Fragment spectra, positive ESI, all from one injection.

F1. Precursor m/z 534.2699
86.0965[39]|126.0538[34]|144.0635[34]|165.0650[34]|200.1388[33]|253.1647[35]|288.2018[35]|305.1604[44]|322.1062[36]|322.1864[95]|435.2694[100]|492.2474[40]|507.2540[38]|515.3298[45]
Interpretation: Low-mass fragments fit 86.0965 C5H12N+. Formula: undetermined. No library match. Observed at 212 s.

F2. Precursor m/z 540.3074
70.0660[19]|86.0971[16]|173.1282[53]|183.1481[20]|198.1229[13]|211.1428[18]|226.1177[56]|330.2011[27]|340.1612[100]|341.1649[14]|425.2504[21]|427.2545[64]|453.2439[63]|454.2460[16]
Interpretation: Low-mass fragments fit 173.1282 C8H17N2O2+. Formula: undetermined. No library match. Observed at 215 s.

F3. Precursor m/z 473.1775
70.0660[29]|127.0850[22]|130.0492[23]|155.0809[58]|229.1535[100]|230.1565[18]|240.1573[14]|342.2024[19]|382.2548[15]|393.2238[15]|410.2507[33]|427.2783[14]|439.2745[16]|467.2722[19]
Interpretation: Ion C20H30N3O8S+, likely [M+H]+ of C20H29N3O8S; structure open. Likely class: Carboxylic acids and derivatives. The selected precursor is its M+1 isotope peak. Observed at 218 s.

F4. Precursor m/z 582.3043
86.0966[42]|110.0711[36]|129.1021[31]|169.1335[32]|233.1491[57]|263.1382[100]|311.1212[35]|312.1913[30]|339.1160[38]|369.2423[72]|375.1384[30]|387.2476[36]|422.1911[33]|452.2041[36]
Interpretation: Low-mass fragments fit 169.1335 C9H17N2O+, 129.1021 C6H13N2O+, 86.0966 C5H12N+. Formula: undetermined. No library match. Observed at 220 s.

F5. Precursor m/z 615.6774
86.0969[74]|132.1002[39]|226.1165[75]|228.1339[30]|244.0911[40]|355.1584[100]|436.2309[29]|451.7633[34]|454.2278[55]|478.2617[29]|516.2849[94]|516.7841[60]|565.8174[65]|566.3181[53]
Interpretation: Low-mass fragments fit 86.0969 C5H12N+. Formula: undetermined. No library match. Observed at 222 s.

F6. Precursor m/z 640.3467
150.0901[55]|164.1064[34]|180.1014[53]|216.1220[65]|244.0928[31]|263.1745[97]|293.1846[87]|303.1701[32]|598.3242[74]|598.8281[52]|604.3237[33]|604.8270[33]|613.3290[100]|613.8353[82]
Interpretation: Neutral losses: 2 H2O to 604.3237. Formula: undetermined. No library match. Observed at 227 s.

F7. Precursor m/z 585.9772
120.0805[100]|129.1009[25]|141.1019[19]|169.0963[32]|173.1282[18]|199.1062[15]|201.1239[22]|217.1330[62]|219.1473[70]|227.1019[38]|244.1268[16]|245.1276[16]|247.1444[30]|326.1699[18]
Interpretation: Low-mass fragments fit 173.1282 C8H17N2O2+, 141.1019 C7H13N2O+, 120.0805 C8H10N+. Formula: undetermined. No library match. Observed at 234 s.

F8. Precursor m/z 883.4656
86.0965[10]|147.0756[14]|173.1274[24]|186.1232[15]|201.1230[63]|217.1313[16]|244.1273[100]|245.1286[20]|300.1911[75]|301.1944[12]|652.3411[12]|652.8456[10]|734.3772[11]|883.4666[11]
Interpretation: Low-mass fragments fit 147.0756 C5H11N2O3+, 86.0965 C5H12N+. Formula: undetermined. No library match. Observed at 234 s.

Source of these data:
Source: Mus musculus
Instrument: impact
Study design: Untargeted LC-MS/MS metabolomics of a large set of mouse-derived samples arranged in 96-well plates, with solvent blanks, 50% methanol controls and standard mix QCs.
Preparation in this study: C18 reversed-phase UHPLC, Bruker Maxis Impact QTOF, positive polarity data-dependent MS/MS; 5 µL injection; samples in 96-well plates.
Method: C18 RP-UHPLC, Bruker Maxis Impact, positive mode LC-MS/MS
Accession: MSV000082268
